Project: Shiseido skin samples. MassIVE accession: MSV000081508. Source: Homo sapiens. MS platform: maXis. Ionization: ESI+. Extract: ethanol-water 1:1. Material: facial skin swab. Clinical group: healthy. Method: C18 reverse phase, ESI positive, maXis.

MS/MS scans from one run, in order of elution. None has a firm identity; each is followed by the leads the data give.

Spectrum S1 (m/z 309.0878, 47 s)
100.9893;21
116.0710;43
148.0734;25
163.0244;35
175.0343;31
182.0851;26
191.0574;39
193.0384;42
219.0539;76
219.0817;47 <C16H11O+ loss of CH2N2O3>
222.9687;29
237.0699;118
246.0895;35
250.0649;35
263.0800;999 <C16H11N2O2+ loss of CH2O2>
264.0852;104
265.2714;23
281.0923;187 <C16H13N2O3+ loss of CO>
282.0970;46
282.2349;23
291.0987;41
307.1120;62
309.0838;205 <C17H13N2O4+ precursor>
Assignment: [M+H]+ of C17H12N2O4; best candidate, uncertain: Flazin, O=C(O)c1cc2c([nH]c3ccccc32)c(-c2ccc(CO)o2)n1.
Chance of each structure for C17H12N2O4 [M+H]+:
  Flazin, O=C(O)c1cc2c([nH]c3ccccc32)c(-c2ccc(CO)o2)n1, p=0.67
  O=C(O)c1ccc2c(=O)n3c(c(O)c2n1)-c1ccccc1CC3, p=0.05
  other, p=0.28

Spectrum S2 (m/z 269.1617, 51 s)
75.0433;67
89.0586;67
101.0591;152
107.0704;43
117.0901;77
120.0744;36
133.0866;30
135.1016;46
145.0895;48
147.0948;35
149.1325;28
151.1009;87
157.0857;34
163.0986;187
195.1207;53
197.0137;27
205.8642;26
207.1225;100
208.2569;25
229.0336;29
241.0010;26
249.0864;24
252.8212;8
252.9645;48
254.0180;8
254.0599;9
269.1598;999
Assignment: Low-mass fragments fit 89.0586 C4H9O2+, 75.0433 C3H7O2+. Formula candidates: C12H21N4O3+ (72% of fragment height). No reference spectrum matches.

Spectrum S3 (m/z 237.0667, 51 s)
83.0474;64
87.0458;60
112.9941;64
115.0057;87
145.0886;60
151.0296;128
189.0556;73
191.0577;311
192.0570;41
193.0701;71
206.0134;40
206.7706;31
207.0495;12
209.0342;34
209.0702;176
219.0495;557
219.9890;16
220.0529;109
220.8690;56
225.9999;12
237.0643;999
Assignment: Tentative composition C14H9N2O2+. This scan alone may not settle the call.

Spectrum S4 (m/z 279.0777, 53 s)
100.0848;67
116.0331;84
119.0443;51
136.0754;60
138.0542;43
145.0181;51
163.0270;87
181.0413;58
183.0490;63
189.0401;43
191.0570;99
206.0351;45
207.0525;146
207.1302;66
208.0665;39
209.0713;51 <C13H9N2O+ loss of C3H2O2>
219.0593;74
221.0475;85
225.0674;68 <C13H9N2O2+ loss of C3H2O>
233.0694;339 <C15H9N2O+ loss of CH2O2>
234.1559;61
237.0662;159 <C14H9N2O2+ loss of C2H2O>
238.0701;39
251.0803;513 <C15H11N2O2+ loss of CO>
252.0849;122
253.0774;39
271.9759;67
279.0757;999 <C16H11N2O3+ precursor>
Assignment: Tentative composition C16H11N2O3+. This scan alone may not settle the call.

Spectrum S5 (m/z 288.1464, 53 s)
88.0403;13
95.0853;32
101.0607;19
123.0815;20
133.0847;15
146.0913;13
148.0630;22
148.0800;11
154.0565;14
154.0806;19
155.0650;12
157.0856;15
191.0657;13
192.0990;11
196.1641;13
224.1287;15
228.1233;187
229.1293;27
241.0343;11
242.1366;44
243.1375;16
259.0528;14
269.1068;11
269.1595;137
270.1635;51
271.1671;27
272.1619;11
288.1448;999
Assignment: Losses from the precursor: C2H4O2 to 228.1233. Low-mass fragments fit 88.0403 C3H6NO2+. Formula: undetermined. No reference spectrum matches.

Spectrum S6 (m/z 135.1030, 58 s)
97.9933;237
117.0904;999 <C6H13O2+ loss of H2O>
129.9817;151
135.1021;406 <C6H15O3+ precursor>
Assignment: Ion C6H15O3+, likely [M+H]+ of C6H14O3; structure open. This scan alone may not settle the call.

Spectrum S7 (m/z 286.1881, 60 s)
89.0579;22
95.0835;24
101.0614;85 <C5H9O2+>
109.1016;20
111.0627;31
130.0863;25
133.0870;65 <C6H13O3+>
145.0871;56 <C7H13O3+>
151.0986;27
158.1129;21
163.0975;34
207.0363;27
207.1233;27
229.1358;35
240.9819;26
241.0373;26
248.9722;22
254.9884;35
258.9775;21
259.0444;40
266.1412;23
269.1605;999 <C11H25O7+ loss of NH3>
270.1661;130
271.1632;35
Assignment: Ion C11H28NO7+, likely [M+NH4]+ of C11H24O7; structure open. This scan alone may not settle the call.
Chance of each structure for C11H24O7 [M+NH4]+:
  2-[2-[2,3-bis(2-hydroxyethoxy)propoxy]ethoxy]ethanol, OCCOCCOCC(COCCO)OCCO, p=0.12
  1,3-bis[2-(2-hydroxyethoxy)ethoxy]propan-2-ol, OCCOCCOCC(O)COCCOCCO, p=0.12
  OCCOCC(CO)(COCCO)COCCO, p=0.06
  COCC(CO)(CO)COCC(CO)(CO)CO, p=0.06
  other, p=0.64

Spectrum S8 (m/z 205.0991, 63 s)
144.0781;42
146.0618;80 <C9H8NO+ loss of C2H5NO>
159.0916;45 <C10H11N2+ loss of CH2O2>
160.0828;24
171.1217;33
181.9506;25
188.0711;999 <C11H10NO2+ loss of NH3>
189.0729;124
205.0968;267 <C11H13N2O2+ precursor>
Assignment: [M+H]+ of C11H12N2O2; best candidate, uncertain: Tryptophan, NC(Cc1c[nH]c2ccccc12)C(=O)O. This scan alone may not settle the call.
Chance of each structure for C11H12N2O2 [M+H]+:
  Tryptophan, NC(Cc1c[nH]c2ccccc12)C(=O)O, p=0.69
  2-(1H-indol-3-ylmethylamino)acetic acid, O=C(O)CNCc1c[nH]c2ccccc12, p=0.04
  other, p=0.27

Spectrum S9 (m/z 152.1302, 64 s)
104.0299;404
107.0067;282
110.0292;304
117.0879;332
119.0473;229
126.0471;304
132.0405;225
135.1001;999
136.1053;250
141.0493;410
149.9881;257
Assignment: Tentative composition C6H18NO3+. This scan alone may not settle the call. Some main peaks are unassigned, so the spectrum may be mixed.

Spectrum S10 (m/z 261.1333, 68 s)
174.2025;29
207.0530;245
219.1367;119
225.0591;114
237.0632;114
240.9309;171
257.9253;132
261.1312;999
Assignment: Tentative composition C10H22NaO6+. This ion alone may not settle the call.

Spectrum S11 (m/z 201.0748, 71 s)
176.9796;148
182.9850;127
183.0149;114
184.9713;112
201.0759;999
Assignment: Likely inorganic or metal-containing ion. This scan alone may not settle the call.

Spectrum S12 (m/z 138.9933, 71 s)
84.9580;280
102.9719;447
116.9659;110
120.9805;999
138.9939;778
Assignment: Likely calcium adduct ion: CaCH7O5+. This scan alone may not settle the call.

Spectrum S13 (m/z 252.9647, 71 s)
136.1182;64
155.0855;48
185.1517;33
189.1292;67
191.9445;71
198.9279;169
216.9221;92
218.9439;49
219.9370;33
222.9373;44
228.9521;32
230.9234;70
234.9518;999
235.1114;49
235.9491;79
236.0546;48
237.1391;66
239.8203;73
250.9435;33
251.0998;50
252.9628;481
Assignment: Likely inorganic or metal-containing ion. This scan alone may not settle the call.

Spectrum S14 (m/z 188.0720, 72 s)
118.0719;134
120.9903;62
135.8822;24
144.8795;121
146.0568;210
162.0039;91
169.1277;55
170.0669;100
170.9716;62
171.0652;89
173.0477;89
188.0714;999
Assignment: Ion formula C11H10NO2+; adduct and structure open. This scan alone may not settle the call.

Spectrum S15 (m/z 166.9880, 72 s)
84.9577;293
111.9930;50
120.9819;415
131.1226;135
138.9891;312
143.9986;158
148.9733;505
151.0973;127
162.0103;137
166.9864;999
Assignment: Likely inorganic or metal-containing ion.

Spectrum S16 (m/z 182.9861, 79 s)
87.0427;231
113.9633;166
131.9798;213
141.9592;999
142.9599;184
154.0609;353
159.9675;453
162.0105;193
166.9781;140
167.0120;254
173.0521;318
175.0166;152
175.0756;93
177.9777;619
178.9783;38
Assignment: Tentative composition C9H4NaOS+. This scan alone may not settle the call. Some main peaks are unassigned, so the spectrum may be mixed.

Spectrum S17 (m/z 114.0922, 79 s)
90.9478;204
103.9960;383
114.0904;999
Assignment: Ion formula C6H12NO+; adduct and structure open. This scan alone may not settle the call.

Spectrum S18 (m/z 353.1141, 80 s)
219.0538;43
237.0669;41 <C14H9N2O2+>
263.0807;235 <C16H11N2O2+ loss of C3H6O3>
307.1074;999 <C18H15N2O3+ loss of CH2O2>
308.1101;110
309.1107;27
353.1131;22 <C19H17N2O5+ precursor>
Assignment: Tentative composition C19H17N2O5+. This scan alone may not settle the call.

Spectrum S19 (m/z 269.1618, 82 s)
89.0605;203 <C4H9O2+>
101.0601;571 <C5H9O2+>
107.0683;87
108.0741;35
112.9885;30
119.0695;72 <C5H11O3+>
122.0578;47
133.0854;106 <C6H13O3+>
135.0900;32
145.0878;254 <C7H13O3+>
146.0902;65
151.0944;81
152.1045;40
154.0636;56
157.0860;64 <C8H13O3+>
163.0952;99 <C7H15O4+>
171.0871;34
177.1058;36
189.1119;43 <C9H17O4+ loss of C2H8O3>
207.1217;45 <C9H19O5+ loss of C2H6O2>
219.2039;31
225.1294;30
233.0220;43
234.9521;104
239.1520;80 <C10H23O6+ loss of CH2O>
251.1531;51
252.9649;70
269.1606;999 <C11H25O7+ precursor>
Assignment: Ion C11H25O7+, likely [M+H]+ of C11H24O7; structure open. This scan alone may not settle the call.
Chance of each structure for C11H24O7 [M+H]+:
  OCCOCCOCCOCOCCOCCO, p=0.08
  1,3-bis[2-(2-hydroxyethoxy)ethoxy]propan-2-ol, OCCOCCOCC(O)COCCOCCO, p=0.06
  OCCOCCOCCOCC(CO)(CO)CO, p=0.04
  OCCOCCOCCOCCOCC(O)CO, p=0.03
  other, p=0.79
